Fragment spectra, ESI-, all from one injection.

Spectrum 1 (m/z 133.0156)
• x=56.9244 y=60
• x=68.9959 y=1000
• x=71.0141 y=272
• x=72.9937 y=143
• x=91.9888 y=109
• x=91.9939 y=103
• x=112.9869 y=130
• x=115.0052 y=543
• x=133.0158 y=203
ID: Best ion formula, uncertain: C5HN4O-. A better scan would help confirm this. Some main peaks are unassigned, so the spectrum may be mixed. The spectrum may be mixed. Retention 0.5 min. Collision energy 53.

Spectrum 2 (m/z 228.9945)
• x=55.9303 y=40
• x=61.9889 y=32
• x=62.9113 y=43
• x=68.9959 y=1000 "CF3-"
• x=69.9993 y=279
• x=112.9872 y=106
• x=113.9905 y=168
• x=183.9937 y=49
ID: Composition C4H3F6O4-; not identified further. Class: Organooxygen compounds. A better scan would help confirm this. (p = 0.96). Retention 0.5 min. Collision energy 53.

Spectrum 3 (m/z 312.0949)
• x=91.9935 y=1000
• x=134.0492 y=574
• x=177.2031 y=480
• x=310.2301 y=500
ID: Best ion formula, uncertain: C11H14N5O6-. Some main peaks are unassigned, so the spectrum may be mixed. Retention 0.5 min. Collision energy 53.

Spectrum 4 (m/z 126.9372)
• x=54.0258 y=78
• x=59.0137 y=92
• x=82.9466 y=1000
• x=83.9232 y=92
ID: Reads as inorganic or metal-containing ion. (p = 0.65). Retention 0.6 min. Collision energy 53.

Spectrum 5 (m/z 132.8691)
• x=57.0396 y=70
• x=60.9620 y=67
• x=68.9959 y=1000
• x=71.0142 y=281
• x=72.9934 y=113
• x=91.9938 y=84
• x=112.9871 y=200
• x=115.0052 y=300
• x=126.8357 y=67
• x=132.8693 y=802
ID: No formula scored well. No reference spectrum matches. The spectrum may be mixed. Retention 0.6 min. Collision energy 53.

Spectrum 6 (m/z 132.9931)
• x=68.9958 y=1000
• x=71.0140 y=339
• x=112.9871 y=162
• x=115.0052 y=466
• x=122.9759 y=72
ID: Low-mass fragments fit 71.0140 C3H3O2-. No formula scored well. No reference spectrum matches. The spectrum may be mixed. Retention 0.6 min. Collision energy 53.

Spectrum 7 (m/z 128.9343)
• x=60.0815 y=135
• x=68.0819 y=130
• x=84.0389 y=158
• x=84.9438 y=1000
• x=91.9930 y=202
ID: Mass differences fit CO2 to 84.9438. No formula scored well. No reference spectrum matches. Retention 0.6 min. Collision energy 53.

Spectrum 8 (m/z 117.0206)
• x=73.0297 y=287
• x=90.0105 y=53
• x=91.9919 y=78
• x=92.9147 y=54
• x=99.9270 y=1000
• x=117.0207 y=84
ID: Reads as inorganic or metal-containing ion. A better scan would help confirm this. (p = 0.78). Retention 0.6 min. Collision energy 53.

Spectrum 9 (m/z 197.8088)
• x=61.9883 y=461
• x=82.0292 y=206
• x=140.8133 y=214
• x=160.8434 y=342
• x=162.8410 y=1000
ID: Reads as inorganic or metal-containing ion. (p = 0.65). Retention 0.6 min. Collision energy 53.

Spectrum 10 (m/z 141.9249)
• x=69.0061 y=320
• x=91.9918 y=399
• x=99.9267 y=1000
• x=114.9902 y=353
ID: Reads as inorganic or metal-containing ion. A better scan would help confirm this. (p = 0.74). Retention 0.6 min. Collision energy 53.

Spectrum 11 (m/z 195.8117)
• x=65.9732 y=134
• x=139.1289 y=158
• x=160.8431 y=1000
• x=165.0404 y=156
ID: Reads as inorganic or metal-containing ion. (p = 0.65). Retention 0.7 min. Collision energy 53.

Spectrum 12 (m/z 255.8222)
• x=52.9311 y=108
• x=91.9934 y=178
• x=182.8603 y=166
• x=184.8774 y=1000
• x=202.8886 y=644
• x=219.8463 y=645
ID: Reads as inorganic or metal-containing ion. (p = 0.80). Retention 0.7 min. Collision energy 53.

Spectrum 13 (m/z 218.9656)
• x=68.9959 y=1000 "CF3-"
• x=82.8810 y=246
• x=91.9919 y=319
• x=112.9866 y=331
ID: Likely 1,1,1,3,3,3-hexafluoropropane-2,2-diol, OC(O)(C(F)(F)F)C(F)(F)F (C3H2F6O2, [M+Cl]-). A better scan would help confirm this. (p = 0.76). Retention 0.8 min. Collision energy 53.
Possible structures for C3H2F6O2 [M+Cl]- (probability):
76% 1,1,1,3,3,3-hexafluoropropane-2,2-diol, OC(O)(C(F)(F)F)C(F)(F)F
24% other

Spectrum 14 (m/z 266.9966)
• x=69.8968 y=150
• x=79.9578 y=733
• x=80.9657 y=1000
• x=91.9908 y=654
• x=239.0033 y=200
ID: Reads as inorganic or metal-containing ion. A better scan would help confirm this. (p = 0.78). Retention 0.8 min. Collision energy 53.

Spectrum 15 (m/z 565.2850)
• x=79.9578 y=202
• x=91.9904 y=137
• x=96.9611 y=1000 "HO4S-"
• x=514.1747 y=38
• x=565.2883 y=91 "C30H45O8S- precursor"
ID: Best ion formula, uncertain: C30H45O8S-. (p = 0.59). Retention 0.8 min. Collision energy 53.

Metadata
Organism or sample type: Mus musculus
MS platform: Thermo Q Exactive Orbitrap
Preparation in this study: Duodenal content extracted with acetone/acetonitrile/methanol with amino acid internal standards; HILIC (ZIC-HILIC) LC-MS/MS on Q Exactive Orbitrap, polarity switching, data-dependent MS2; QC-based normalization.
Run details: treatment: vehicle (saline); time: 4 h after injection; material: duodenum intestinal content; sample source: Intestinal content; treatment group: Vehicle
Project: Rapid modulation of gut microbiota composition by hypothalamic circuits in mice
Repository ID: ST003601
